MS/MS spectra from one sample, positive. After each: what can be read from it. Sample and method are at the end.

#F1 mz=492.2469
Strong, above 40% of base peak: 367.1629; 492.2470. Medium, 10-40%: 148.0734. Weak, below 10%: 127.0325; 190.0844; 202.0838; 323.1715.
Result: Ion formula probably C26H35N3NaO5+. Retention 3.7 min.
Assigned peaks: 492.2470: C26H35N3NaO5+ (precursor); 367.1629: C19H24N2NaO4+; 202.0838: C10H13NNaO2+; 190.0844: C9H13NNaO2+; 148.0734: C7H11NNaO+

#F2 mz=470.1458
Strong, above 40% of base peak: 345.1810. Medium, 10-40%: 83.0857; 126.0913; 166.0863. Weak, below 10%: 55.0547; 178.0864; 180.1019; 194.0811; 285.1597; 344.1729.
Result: Small ions: 126.0913 C7H12NO+, 83.0857 C6H11+, 55.0547 C4H7+. Formula candidates: C21H26N3NaO6P+ 0.12; C22H26ClN3NaO5+ 0.09. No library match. Retention 3.7 min.

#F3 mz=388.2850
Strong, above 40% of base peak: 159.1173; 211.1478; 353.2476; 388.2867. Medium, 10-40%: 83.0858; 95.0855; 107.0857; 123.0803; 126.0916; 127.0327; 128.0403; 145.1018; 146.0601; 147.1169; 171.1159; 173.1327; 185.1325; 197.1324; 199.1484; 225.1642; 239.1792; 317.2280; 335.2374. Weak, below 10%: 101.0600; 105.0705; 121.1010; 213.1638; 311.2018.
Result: Ion formula probably C24H38NO3+. Retention 3.8 min.
Possible structures for C24H41NO5 [M+H-2H2O]+ (probability): CC(CCC(=O)O)C1CCC2C3C(O)CC4CC(O)CC(N)C4(C)C3CC(O)C12C: 0.11; CC(CCC(=O)O)C1CCC2C3C(O)CC4CC(N)(O)CCC4(C)C3CC(O)C12C: 0.09; CC(CCC(=O)O)C1CCC2C3C(CC(O)C12C)C1(C)CCC(O)CC1CC3(N)O: 0.03; not listed: 0.77
Assigned peaks: 388.2867: C24H38NO3+ (precursor); 353.2476: C24H33O2+ (loss of H2O + NH3); 335.2374: C24H31O+ (loss of 2 H2O + NH3); 239.1792: C18H23+; 225.1642: C17H21+; 213.1638: C16H21+; 211.1478: C16H19+; 199.1484: C15H19+; 197.1324: C15H17+; 185.1325: C14H17+; 173.1327: C13H17+; 159.1173: C12H15+; 146.0601: C9H8NO+; 145.1018: C11H13+; 126.0916: C7H12NO+; 123.0803: C8H11O+; 107.0857: C8H11+; 105.0705: C8H9+; 101.0600: C5H9O2+; 95.0855: C7H11+; 83.0858: C6H11+

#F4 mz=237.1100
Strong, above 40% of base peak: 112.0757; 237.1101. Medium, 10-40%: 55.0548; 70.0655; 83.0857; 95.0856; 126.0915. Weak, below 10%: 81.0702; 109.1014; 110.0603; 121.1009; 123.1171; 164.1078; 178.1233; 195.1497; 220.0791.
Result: Small ions: 126.0915 C7H12NO+, 112.0757 C6H10NO+, 109.1014 C8H13+, 95.0856 C7H11+, 83.0857 C6H11+, 70.0655 C4H8N+, 55.0548 C4H7+. Possible markers: 70.0655 (proline immonium). No formula scored well. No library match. Retention 3.8 min.

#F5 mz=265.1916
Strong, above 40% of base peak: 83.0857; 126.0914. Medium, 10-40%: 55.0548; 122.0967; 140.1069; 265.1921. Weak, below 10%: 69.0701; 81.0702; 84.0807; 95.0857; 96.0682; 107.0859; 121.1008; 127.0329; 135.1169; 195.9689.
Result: Formula candidates: C15H25N2O2+ 0.83. Assuming C15H25N2O2+: fragment formulas: 140.1069 C8H14NO+, 126.0914 C7H12NO+, 122.0967 C8H12N+, 107.0859 C8H11+, 95.0857 C7H11+, 84.0807 C5H10N+, 83.0857 C6H11+, 81.0702 C6H9+, 69.0701 C5H9+, 55.0548 C4H7+. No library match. Retention 3.8 min.

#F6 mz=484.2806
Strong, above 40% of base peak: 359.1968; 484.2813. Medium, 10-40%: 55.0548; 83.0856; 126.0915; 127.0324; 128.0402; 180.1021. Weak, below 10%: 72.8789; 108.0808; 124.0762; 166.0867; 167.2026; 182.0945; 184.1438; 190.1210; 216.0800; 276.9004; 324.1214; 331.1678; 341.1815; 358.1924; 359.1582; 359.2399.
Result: Small ions: 166.0867 C9H12NO2+, 126.0915 C7H12NO+, 124.0762 C7H10NO+, 108.0808 C7H10N+, 83.0856 C6H11+, 55.0548 C4H7+. No formula scored well. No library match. Retention 3.8 min.

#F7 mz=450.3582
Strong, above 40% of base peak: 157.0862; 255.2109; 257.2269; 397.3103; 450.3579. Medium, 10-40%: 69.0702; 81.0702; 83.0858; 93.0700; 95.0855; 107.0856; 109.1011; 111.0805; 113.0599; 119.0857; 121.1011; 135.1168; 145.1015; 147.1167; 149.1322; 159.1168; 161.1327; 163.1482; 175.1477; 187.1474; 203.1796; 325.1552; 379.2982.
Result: Ion formula probably C27H48NO4+. Retention 3.9 min.
Assigned peaks: 450.3579: C27H48NO4+ (precursor); 397.3103: C27H41O2+ (loss of 2 H2O + NH3); 257.2269: C19H29+; 203.1796: C15H23+; 187.1474: C14H19+; 175.1477: C13H19+; 163.1482: C12H19+; 161.1327: C12H17+; 159.1168: C12H15+; 157.0862: C8H13O3+; 149.1322: C11H17+; 145.1015: C11H13+; 119.0857: C9H11+; 113.0599: C6H9O2+; 111.0805: C7H11O+; 109.1011: C8H13+; 107.0856: C8H11+; 95.0855: C7H11+; 93.0700: C7H9+; 83.0858: C6H11+; 81.0702: C6H9+; 69.0702: C5H9+

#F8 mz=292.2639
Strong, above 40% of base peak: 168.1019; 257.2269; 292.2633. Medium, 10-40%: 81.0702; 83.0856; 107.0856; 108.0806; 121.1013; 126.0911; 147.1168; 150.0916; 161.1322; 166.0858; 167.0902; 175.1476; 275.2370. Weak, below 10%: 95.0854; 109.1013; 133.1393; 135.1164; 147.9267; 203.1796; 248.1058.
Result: C19H34NO+; most likely C19H33NO as [M+H]+. No structure assigned. Retention 3.9 min.
Possible structures for C19H33NO [M+H]+ (probability): CC12CCC3C(CCC4CC(N)CCC43C)C1CCC2O: 0.11; CC12CCC3C(CCC4CC(O)CCC43C)C1CCC2N: 0.07; CC12CC(O)C3C(CCC4CCCCC43C)C1CCC2N: 0.04; not listed: 0.78
Assigned peaks: 292.2633: C19H34NO+ (precursor); 275.2370: C19H31O+ (loss of NH3); 257.2269: C19H29+ (loss of H2O + NH3); 203.1796: C15H23+ (loss of C4H11NO); 175.1476: C13H19+; 161.1322: C12H17+; 150.0916: C9H12NO+; 126.0911: C7H12NO+; 109.1013: C8H13+; 108.0806: C7H10N+; 107.0856: C8H11+; 95.0854: C7H11+; 83.0856: C6H11+; 81.0702: C6H9+

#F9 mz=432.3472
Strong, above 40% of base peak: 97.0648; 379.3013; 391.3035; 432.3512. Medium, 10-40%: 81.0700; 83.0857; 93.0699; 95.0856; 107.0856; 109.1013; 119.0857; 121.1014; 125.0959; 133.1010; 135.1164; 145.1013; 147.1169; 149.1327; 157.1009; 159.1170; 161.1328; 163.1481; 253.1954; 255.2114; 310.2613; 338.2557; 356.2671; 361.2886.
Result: Small ions: 163.1481 C12H19+, 161.1328 C12H17+, 159.1170 C12H15+, 157.1009 C12H13+, 149.1327 C11H17+, 145.1013 C11H13+, 125.0959 C8H13O+, 119.0857 C9H11+, 109.1013 C8H13+, 107.0856 C8H11+, 97.0648 C6H9O+, 95.0856 C7H11+, 93.0699 C7H9+, 83.0857 C6H11+, 81.0700 C6H9+. No formula scored well. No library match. Retention 3.9 min.

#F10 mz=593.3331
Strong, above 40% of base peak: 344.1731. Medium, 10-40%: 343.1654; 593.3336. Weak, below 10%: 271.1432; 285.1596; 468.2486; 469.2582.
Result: C33H45N4O6+; most likely C33H44N4O6 as [M+H]+. No structure assigned. Retention 3.9 min.
Possible structures for C33H44N4O6 [M+H]+ (probability): CCC1=C(C)C(Cc2[nH]c(C=C3N=C(CC4NC(=O)C(C)C4CC)C(C)=C3CCC(=O)O)c(CCC(=O)O)c2C)NC1=O (in silico): 0.16; not listed: 0.84
Assigned peaks: 593.3336: C33H45N4O6+ (precursor); 469.2582: C28H37O6+; 468.2486: C26H34N3O5+; 344.1731: C19H24N2O4+•; 343.1654: C19H23N2O4+; 285.1596: C17H21N2O2+

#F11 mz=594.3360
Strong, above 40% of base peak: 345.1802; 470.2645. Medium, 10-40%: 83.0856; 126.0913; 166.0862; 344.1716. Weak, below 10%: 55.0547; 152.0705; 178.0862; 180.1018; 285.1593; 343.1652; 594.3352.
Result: Ion formula probably C33H45N4O6+. What was isolated is the M+1 isotope of that ion. Retention 3.9 min.

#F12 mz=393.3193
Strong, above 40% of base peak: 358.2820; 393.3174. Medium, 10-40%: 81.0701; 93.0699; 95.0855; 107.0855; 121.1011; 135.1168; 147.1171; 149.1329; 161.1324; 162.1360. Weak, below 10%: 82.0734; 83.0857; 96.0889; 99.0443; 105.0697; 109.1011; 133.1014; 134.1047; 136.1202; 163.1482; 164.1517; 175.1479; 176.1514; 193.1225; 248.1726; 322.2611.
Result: Precursor loses H2O + NH3 to 358.2820. Small ions: 163.1482 C12H19+, 161.1324 C12H17+, 149.1329 C11H17+, 109.1011 C8H13+, 107.0855 C8H11+, 105.0697 C8H9+, 99.0443 C5H7O2+, 95.0855 C7H11+, 93.0699 C7H9+, 83.0857 C6H11+, 81.0701 C6H9+. No formula scored well. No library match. Retention 3.9 min.

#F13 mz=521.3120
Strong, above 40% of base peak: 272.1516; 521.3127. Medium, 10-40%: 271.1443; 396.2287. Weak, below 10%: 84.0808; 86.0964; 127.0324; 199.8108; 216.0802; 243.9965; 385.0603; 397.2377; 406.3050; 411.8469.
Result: Ion formula probably C29H45O8+. A better scan would help confirm this. Much of the strong signal is not assigned to this ion. Retention 3.9 min.

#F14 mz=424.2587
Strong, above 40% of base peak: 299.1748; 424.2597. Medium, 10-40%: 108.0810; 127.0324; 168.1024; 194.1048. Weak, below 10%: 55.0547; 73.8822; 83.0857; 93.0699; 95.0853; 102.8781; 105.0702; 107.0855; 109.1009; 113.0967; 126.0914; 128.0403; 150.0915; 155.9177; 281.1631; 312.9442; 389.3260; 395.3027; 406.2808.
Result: Ion formula probably C25H34N3O3+. Retention 3.9 min.
Assigned peaks: 424.2597: C25H34N3O3+ (precursor); 299.1748: C18H23N2O2+; 194.1048: C10H14N2O2+•; 168.1024: C9H14NO2+; 150.0915: C9H12NO+; 126.0914: C7H12NO+; 113.0967: C7H13O+; 109.1009: C8H13+; 108.0810: C7H10N+; 107.0855: C8H11+; 105.0702: C8H9+; 95.0853: C7H11+; 93.0699: C7H9+; 83.0857: C6H11+; 55.0547: C4H7+

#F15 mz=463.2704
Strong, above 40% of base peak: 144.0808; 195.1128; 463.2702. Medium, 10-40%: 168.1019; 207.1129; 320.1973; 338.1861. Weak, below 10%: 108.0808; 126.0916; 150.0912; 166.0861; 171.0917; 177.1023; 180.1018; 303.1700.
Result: Formula candidates: C27H35N4O3+ 0.67. If right, neutral C27H34N4O3, [M+H]+. Assuming C27H35N4O3+: fragments: 338.1861 C20H24N3O2+, 320.1973 C17H26N3O3+, 207.1129 C11H15N2O2+, 195.1128 C10H15N2O2+, 177.1023 C10H13N2O+, 171.0917 C11H11N2+, 168.1019 C9H14NO2+, 144.0808 C10H10N+, 126.0916 C7H12NO+, 108.0808 C7H10N+. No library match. Retention 3.9 min.

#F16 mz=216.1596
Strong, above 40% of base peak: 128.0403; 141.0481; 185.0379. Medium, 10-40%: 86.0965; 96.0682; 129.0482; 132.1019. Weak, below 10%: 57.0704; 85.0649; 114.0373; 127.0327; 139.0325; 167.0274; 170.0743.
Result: Composition C11H22NO3+; not identified further. A better scan would help confirm this. Much of the strong signal is not assigned to this ion. Retention 3.9 min.

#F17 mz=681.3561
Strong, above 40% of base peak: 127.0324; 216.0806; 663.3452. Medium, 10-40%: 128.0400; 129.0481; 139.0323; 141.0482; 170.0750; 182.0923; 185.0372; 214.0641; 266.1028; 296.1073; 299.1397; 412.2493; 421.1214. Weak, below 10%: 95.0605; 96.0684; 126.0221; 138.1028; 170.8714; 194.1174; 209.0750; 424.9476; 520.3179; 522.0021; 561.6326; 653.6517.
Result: Precursor loses H2O to 663.3452. Small ions: 138.1028 C7H12N3+, 95.0605 C5H7N2+. No formula scored well. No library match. Retention 4.0 min.

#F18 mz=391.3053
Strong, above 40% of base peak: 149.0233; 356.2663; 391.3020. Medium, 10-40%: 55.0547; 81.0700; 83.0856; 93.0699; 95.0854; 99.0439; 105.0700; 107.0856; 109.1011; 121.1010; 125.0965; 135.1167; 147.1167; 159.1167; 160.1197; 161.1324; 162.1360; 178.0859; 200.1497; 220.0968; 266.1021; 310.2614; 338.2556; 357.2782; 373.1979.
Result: Small ions: 161.1324 C12H17+, 159.1167 C12H15+, 125.0965 C8H13O+, 109.1011 C8H13+, 107.0856 C8H11+, 105.0700 C8H9+, 99.0439 C5H7O2+, 95.0854 C7H11+, 93.0699 C7H9+, 83.0856 C6H11+, 81.0700 C6H9+, 55.0547 C4H7+. No formula scored well. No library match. Retention 4.0 min.

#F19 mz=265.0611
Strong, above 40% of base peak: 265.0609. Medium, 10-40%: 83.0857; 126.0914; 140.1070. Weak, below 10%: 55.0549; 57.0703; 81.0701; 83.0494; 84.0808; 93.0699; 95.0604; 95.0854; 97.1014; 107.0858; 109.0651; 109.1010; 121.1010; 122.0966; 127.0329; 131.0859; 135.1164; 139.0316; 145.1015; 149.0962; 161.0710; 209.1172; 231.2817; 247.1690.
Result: Ion formula probably C15H9N2O3+. This ion alone may not settle the call. Retention 4.0 min.

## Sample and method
Source given for the study: environmental samples
MS platform: Q Exactive
Run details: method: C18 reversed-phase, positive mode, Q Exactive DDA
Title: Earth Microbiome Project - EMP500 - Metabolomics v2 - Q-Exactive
